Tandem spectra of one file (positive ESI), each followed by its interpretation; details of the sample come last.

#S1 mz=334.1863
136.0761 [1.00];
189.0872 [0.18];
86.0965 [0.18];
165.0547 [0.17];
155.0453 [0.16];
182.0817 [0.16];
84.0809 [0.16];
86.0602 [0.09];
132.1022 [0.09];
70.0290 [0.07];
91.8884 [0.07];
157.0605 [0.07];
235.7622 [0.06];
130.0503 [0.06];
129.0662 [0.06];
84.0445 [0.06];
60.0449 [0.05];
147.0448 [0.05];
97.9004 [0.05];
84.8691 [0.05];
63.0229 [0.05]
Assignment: Small ions: 157.0605 C6H9N2O3+, 155.0453 C6H7N2O3+, 132.1022 C6H14NO2+, 130.0503 C5H8NO3+, 129.0662 C5H9N2O2+, 86.0965 C5H12N+, 86.0602 C4H8NO+, 84.0809 C5H10N+, 84.0445 C4H6NO+, 70.0290 C3H4NO+, 60.0449 C2H6NO+. Ranked ion formulas (unconfirmed): C15H28NO7+, score 0.37. Retention time: 0.8 min.

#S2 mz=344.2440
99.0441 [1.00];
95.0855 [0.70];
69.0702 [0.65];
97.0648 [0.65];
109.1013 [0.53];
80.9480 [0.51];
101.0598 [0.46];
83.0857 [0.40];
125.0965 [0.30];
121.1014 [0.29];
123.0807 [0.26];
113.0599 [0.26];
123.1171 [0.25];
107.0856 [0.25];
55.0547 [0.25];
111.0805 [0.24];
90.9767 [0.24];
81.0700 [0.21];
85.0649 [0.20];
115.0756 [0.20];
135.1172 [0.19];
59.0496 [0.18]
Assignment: Best ion formula, uncertain: C18H34NO5+. Retention time: 5.0 min.
Fragment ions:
55.0547 = C4H7+
59.0496 = C3H7O+
69.0702 = C5H9+
81.0700 = C6H9+
83.0857 = C6H11+
85.0649 = C5H9O+
95.0855 = C7H11+
97.0648 = C6H9O+
99.0441 = C5H7O2+
101.0598 = C5H9O2+
107.0856 = C8H11+
109.1013 = C8H13+
111.0805 = C7H11O+
113.0599 = C6H9O2+
115.0756 = C6H11O2+
123.1171 = C9H15+
125.0965 = C8H13O+
135.1172 = C10H15+

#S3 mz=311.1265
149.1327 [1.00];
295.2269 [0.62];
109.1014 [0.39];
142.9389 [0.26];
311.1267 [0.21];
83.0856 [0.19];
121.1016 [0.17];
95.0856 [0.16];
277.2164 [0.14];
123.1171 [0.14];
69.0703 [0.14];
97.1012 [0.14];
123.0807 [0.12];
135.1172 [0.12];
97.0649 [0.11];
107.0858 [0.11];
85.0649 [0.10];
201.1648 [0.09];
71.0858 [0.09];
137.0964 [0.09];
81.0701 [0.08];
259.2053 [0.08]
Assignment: Small ions: 149.1327 C11H17+, 137.0964 C9H13O+, 135.1172 C10H15+, 123.1171 C9H15+, 109.1014 C8H13+, 107.0858 C8H11+, 97.1012 C7H13+, 97.0649 C6H9O+, 95.0856 C7H11+, 85.0649 C5H9O+, 83.0856 C6H11+, 81.0701 C6H9+, 71.0858 C5H11+, 69.0703 C5H9+. Retention time: 5.2 min.

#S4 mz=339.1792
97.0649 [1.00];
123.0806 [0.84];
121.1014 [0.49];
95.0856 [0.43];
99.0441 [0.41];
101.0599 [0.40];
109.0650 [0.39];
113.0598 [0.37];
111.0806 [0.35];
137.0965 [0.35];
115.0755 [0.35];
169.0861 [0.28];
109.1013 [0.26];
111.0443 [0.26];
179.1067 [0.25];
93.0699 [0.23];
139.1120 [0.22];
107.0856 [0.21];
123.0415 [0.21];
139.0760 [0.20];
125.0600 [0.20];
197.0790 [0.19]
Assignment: Likely formula C16H28O6 ([M+Na]+, ion C16H28NaO6+). Another ion of the same compound would help confirm this. Retention time: 3.3 min.
Fragment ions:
93.0699 = C7H9+
95.0856 = C7H11+
97.0649 = C6H9O+
99.0441 = C5H7O2+
101.0599 = C5H9O2+
107.0856 = C8H11+
109.0650 = C7H9O+
109.1013 = C8H13+
111.0443 = C6H7O2+
111.0806 = C7H11O+
113.0598 = C6H9O2+
115.0755 = C6H11O2+
123.0415 = C5H8NaO2+
125.0600 = C7H9O2+
137.0965 = C9H13O+
139.0760 = C8H11O2+
139.1120 = C9H15O+
169.0861 = C9H13O3+
179.1067 = C11H15O2+
197.0790 = C8H14NaO4+

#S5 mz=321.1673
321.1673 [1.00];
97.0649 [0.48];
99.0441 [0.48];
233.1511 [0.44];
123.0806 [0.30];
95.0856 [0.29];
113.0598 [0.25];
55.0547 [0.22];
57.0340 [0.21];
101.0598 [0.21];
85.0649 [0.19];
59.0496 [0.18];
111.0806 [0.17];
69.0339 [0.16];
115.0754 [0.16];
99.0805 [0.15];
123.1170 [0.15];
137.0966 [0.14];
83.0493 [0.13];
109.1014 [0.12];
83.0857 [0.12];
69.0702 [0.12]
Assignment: Likely formula C16H26O5 ([M+Na]+, ion C16H26NaO5+). Another ion of the same compound would help confirm this. Retention time: 3.7 min.
Fragment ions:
55.0547 = C4H7+
57.0340 = C3H5O+
59.0496 = C3H7O+
69.0339 = C4H5O+
69.0702 = C5H9+
83.0493 = C5H7O+
83.0857 = C6H11+
85.0649 = C5H9O+
95.0856 = C7H11+
97.0649 = C6H9O+
99.0441 = C5H7O2+
99.0805 = C6H11O+
101.0598 = C5H9O2+
109.1014 = C8H13+
111.0806 = C7H11O+
113.0598 = C6H9O2+
115.0754 = C6H11O2+
123.1170 = C9H15+
137.0966 = C9H13O+
233.1511 = C13H22NaO2+ (loss of C3H4O3)
321.1673 = precursor

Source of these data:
Source: Mus musculus
Instrument: Q Exactive
This injection: treatment: mono-colonized with Lactobacillus reuteri; material: feces
Dataset: Mono-Colonized GF Reporter Mice
